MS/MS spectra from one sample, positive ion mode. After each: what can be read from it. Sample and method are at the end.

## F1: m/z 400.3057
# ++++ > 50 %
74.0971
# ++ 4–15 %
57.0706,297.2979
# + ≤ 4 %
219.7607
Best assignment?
Ion C22H42NO5+, likely [M+H]+ of C22H41NO5; structure open. Elutes at 581 s.
Peak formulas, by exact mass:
  m/z 74.0971 C4H12N+
  m/z 57.0706 C4H9+

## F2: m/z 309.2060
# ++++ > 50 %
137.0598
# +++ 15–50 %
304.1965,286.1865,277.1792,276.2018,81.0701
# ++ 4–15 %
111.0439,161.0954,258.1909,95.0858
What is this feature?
Ion C18H29O4+, likely [M+H]+ of C18H28O4; structure open. Elutes at 581 s.
Peak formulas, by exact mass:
  m/z 137.0598 C8H9O2+
  m/z 111.0439 C6H7O2+
  m/z 95.0858 C7H11+
  m/z 81.0701 C6H9+
Ranked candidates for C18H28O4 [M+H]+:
  5-O-Methylembelin, CCCCCCCCCCCC1=C(O)C(=O)C=C(OC)C1=O: 0.32
  none of these: 0.68

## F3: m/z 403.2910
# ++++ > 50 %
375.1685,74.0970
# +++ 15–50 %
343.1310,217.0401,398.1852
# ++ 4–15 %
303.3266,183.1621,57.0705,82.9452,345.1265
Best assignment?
Low-mass fragments fit 74.0970 C4H12N+, 57.0705 C4H9+. No formula scored well. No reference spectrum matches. Elutes at 598 s.

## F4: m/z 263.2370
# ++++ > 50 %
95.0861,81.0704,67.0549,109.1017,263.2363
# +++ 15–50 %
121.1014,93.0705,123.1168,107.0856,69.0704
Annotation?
The ion is C18H31O+. Likely class: Fatty Acyls. Elutes at 606 s.
Peak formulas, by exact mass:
  m/z 263.2363 precursor
  m/z 123.1168 C9H15+
  m/z 121.1014 C9H13+
  m/z 109.1017 C8H13+
  m/z 107.0856 C8H11+
  m/z 95.0861 C7H11+
  m/z 93.0705 C7H9+
  m/z 81.0704 C6H9+
  m/z 69.0704 C5H9+
  m/z 67.0549 C5H7+

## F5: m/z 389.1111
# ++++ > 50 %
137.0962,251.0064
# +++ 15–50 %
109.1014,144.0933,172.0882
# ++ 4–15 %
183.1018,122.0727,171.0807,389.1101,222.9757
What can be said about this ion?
Low-mass fragments fit 171.0807 C12H11O+, 137.0962 C9H13O+, 109.1014 C8H13+. No formula scored well. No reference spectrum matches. Elutes at 614 s.

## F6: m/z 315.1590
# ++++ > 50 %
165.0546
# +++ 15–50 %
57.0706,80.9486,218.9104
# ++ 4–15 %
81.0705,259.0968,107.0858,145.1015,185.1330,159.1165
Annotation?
Ion C19H23O4+, likely [M+H]+ of C19H22O4; structure open. Elutes at 615 s.
Peak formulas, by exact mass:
  m/z 259.0968 C15H15O4+
  m/z 185.1330 C14H17+
  m/z 165.0546 C9H9O3+
  m/z 159.1165 C12H15+
  m/z 145.1015 C11H13+
  m/z 107.0858 C8H11+
  m/z 81.0705 C6H9+
  m/z 57.0706 C4H9+

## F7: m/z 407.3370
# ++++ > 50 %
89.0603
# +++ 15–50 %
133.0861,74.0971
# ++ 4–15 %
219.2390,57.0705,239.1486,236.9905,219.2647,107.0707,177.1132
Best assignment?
Likely Laureth-5, CCCCCCCCCCCCOCCOCCOCCOCCOCCO or a close isomer (C22H46O6, [M+H]+). Likely class: Organooxygen compounds. Elutes at 625 s.
Peak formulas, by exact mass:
  m/z 107.0707 C4H11O3+
  m/z 57.0705 C4H9+
Ranked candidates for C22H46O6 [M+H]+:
  Laureth-5, CCCCCCCCCCCCOCCOCCOCCOCCOCCO: 0.71
  none of these: 0.29

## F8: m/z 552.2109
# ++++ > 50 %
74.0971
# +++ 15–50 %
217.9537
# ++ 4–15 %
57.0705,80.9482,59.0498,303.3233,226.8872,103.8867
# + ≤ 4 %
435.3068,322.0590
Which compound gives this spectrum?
Low-mass fragments fit 74.0971 C4H12N+, 59.0498 C3H7O+, 57.0705 C4H9+. No formula scored well. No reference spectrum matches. Elutes at 639 s.

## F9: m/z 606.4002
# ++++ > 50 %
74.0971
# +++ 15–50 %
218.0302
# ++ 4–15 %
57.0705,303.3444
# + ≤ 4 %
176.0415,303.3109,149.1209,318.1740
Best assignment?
Low-mass fragments fit 74.0971 C4H12N+, 57.0705 C4H9+. No formula scored well. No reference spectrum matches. Elutes at 660 s.

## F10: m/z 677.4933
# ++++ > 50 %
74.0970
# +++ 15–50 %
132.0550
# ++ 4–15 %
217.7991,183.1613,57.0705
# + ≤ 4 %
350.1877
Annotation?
Low-mass fragments fit 74.0970 C4H12N+, 57.0705 C4H9+. No formula scored well. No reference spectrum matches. Elutes at 666 s.

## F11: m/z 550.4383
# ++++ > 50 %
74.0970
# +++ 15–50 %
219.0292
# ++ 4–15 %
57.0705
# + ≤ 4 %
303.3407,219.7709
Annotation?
Low-mass fragments fit 74.0970 C4H12N+, 57.0705 C4H9+. No formula scored well. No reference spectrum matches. Elutes at 676 s.

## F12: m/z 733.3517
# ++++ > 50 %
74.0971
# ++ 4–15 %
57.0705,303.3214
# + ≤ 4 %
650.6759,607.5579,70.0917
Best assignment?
Low-mass fragments fit 74.0971 C4H12N+, 57.0705 C4H9+. No formula scored well. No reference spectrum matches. Elutes at 681 s.

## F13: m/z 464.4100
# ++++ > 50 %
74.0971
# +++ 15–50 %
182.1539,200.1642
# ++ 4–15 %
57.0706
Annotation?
Best ion formula, uncertain: C29H54NO3+. Elutes at 683 s.
Peak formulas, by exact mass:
  m/z 200.1642 C11H22NO2+
  m/z 182.1539 C11H20NO+
  m/z 74.0971 C4H12N+
  m/z 57.0706 C4H9+

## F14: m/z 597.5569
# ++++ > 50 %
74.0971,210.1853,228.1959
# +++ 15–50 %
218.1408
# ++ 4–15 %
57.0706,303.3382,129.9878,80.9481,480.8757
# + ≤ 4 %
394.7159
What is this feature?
Tentative formulas, best first: C36H73N2O4+, score 0.81. The first would be C36H72N2O4 as [M+H]+. Assuming C36H73N2O4+: main product ions: 228.1959 C13H26NO2+, 210.1853 C13H24NO+, 74.0971 C4H12N+, 57.0706 C4H9+. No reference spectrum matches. Elutes at 706 s.

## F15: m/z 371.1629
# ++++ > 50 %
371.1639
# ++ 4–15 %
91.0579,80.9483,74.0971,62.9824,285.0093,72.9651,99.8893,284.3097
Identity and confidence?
Reads as siloxane background ion. This scan alone may not settle the call. Elutes at 717 s.

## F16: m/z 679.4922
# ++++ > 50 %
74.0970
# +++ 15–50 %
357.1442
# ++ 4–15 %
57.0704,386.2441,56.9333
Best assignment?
Low-mass fragments fit 74.0970 C4H12N+, 57.0704 C4H9+. No formula scored well. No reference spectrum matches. Elutes at 726 s.

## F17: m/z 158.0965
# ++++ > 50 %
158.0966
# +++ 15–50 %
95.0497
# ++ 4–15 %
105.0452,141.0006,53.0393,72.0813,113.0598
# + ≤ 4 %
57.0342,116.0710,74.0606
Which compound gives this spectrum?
The ion is C11H12N+. May be an in-source fragment. Elutes at 908 s.

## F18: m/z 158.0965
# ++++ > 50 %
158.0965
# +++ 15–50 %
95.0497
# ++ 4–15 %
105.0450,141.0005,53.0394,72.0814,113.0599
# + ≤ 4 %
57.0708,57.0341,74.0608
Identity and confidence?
Best ion formula, uncertain: C11H12N+. May be an in-source fragment. Elutes at 959 s.

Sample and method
Source given for the study: environmental samples
Acquired on: Q Exactive
Setting: shipboard incubation experiment
Material: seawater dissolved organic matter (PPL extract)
Method: LC-MS/MS positive mode, Q Exactive
Title: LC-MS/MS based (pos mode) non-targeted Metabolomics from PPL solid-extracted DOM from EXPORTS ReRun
Keywords: dom, EXPORTS, Marine Metabolomics
MassIVE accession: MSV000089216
